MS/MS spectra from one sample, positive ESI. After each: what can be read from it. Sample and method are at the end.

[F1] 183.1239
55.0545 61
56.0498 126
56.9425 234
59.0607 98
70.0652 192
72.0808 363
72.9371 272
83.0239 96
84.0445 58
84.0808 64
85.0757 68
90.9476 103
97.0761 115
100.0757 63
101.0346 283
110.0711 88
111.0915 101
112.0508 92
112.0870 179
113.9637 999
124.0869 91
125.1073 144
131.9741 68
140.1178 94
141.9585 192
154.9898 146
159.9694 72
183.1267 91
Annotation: Composition C8H15N4O+; not identified further. Another ion of the same compound would help confirm this. Much of the strong signal is not assigned to this ion. RT 327 s.

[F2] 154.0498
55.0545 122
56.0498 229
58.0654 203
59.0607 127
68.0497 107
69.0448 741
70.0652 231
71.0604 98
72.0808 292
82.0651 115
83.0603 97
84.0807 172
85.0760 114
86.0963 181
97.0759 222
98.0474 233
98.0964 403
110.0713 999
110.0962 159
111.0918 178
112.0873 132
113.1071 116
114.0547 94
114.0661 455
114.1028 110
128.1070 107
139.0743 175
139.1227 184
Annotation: Tentative composition C7H8NO3+. This spectrum alone may not be enough to confirm it. Much of the strong signal is not assigned to this ion. RT 328 s.

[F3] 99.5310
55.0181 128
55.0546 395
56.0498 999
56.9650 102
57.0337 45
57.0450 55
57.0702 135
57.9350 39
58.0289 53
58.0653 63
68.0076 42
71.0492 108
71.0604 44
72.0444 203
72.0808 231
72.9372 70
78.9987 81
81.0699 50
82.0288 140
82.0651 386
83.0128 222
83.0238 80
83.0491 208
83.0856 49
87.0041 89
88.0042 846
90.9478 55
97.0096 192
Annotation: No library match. No confident formula. RT 405 s.

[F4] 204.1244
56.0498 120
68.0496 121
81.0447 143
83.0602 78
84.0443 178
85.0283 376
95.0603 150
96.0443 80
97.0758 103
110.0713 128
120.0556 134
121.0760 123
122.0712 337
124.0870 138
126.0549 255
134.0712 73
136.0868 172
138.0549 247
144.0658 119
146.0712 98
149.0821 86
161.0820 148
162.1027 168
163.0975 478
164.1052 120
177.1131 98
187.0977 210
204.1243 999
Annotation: Tentative composition C10H14N5+. RT 304 s.
Peak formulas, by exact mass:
  56.0498: C3H6N+
  68.0496: C4H6N+
  81.0447: C4H5N2+
  83.0602: C4H7N2+
  95.0603: C5H7N2+
  97.0758: C5H9N2+
  110.0713: C5H8N3+ (loss of C5H6N2)
  120.0556: C6H6N3+ (loss of C4H8N2)
  121.0760: C7H9N2+ (loss of C3H5N3)
  122.0712: C6H8N3+ (loss of C4H6N2)
  124.0870: C6H10N3+ (loss of C4H4N2)
  134.0712: C7H8N3+ (loss of C3H6N2)
  136.0868: C7H10N3+ (loss of C3H4N2)
  146.0712: C8H8N3+ (loss of C2H6N2)
  149.0821: C7H9N4+ (loss of C3H5N)
  161.0820: C8H9N4+ (loss of C2H5N)
  162.1027: C9H12N3+ (loss of CH2N2)
  163.0975: C8H11N4+ (loss of C2H3N)
  164.1052: C8H12N4+•
  187.0977: C10H11N4+ (loss of NH3)
  204.1243: C10H14N5+ (precursor)

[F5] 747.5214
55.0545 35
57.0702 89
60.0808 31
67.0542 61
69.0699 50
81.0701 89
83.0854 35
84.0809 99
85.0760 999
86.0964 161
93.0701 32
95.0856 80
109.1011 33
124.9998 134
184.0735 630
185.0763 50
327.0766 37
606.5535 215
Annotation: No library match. No confident formula. Small ions: 95.0856 C7H11+, 86.0964 C5H12N+, 85.0760 C4H9N2+, 84.0809 C5H10N+, 81.0701 C6H9+, 69.0699 C5H9+, 67.0542 C5H7+, 57.0702 C4H9+. RT 286 s.

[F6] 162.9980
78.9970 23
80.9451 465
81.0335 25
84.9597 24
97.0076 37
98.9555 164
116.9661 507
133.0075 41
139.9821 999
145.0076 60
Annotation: Reads as inorganic or metal-containing ion. This scan alone may not settle the call. RT 450 s.

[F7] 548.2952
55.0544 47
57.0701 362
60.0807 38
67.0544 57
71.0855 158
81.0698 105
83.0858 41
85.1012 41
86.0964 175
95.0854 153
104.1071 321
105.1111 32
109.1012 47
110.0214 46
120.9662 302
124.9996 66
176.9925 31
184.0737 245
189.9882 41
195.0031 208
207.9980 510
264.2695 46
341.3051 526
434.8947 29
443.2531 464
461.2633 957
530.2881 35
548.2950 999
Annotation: Likely the lipid LPS 18:0 (C24H48NO9P, [M+Na]+). RT 338 s.
Peak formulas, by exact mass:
  55.0544: C4H7+
  57.0701: C4H9+
  67.0544: C5H7+
  71.0855: C5H11+
  81.0698: C6H9+
  83.0858: C6H11+
  85.1012: C6H13+
  86.0964: C5H12N+
  95.0854: C7H11+
  104.1071: C5H14NO+
  109.1012: C8H13+
  110.0214: C3H5NNaO2+
  189.9882: C3H6NNaO5P+
  195.0031: C3H9NaO6P+
  207.9980: C3H8NNaO6P+
  264.2695: C18H34N+
  341.3051: C21H41O3+
  443.2531: C21H41NaO6P+
  461.2633: C21H43NaO7P+ (loss of C3H5NO2)
  548.2950: C24H48NNaO9P+ (precursor)

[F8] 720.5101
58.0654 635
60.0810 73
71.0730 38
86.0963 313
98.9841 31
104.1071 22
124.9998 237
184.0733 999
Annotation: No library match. No confident formula. Small ions: 86.0963 C5H12N+, 60.0810 C3H10N+, 58.0654 C3H8N+. RT 284 s.

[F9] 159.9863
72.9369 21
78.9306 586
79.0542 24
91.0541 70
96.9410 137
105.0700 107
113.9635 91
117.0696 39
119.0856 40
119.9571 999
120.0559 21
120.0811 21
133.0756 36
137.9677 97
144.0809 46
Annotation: Reads as inorganic or metal-containing ion. RT 351 s.

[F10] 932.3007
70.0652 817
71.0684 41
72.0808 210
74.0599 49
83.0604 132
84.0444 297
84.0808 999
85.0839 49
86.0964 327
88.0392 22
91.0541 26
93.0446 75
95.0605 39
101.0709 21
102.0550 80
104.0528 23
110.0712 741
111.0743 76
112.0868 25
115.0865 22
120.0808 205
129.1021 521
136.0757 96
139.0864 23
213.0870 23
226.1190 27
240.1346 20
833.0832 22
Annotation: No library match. No confident formula. Small ions: 136.0757 C8H10NO+, 129.1021 C6H13N2O+, 120.0808 C8H10N+, 110.0712 C5H8N3+, 102.0550 C4H8NO2+, 93.0446 C5H5N2+, 86.0964 C5H12N+, 84.0808 C5H10N+, 84.0444 C4H6NO+, 83.0604 C4H7N2+, 72.0808 C4H10N+, 70.0652 C4H8N+. RT 366 s.

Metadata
Sample origin: Mus musculus
Mass spectrometer: Q Exactive
Health: Chagas disease
Setting: 5 cm from anus
Material: large intestine tissue
Treatment: Trypanosoma cruzi infection
Time: 12 days post infection
Method: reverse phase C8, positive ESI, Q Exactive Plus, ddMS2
Title: Mice GIMap Large-Intestine Positive
Accession: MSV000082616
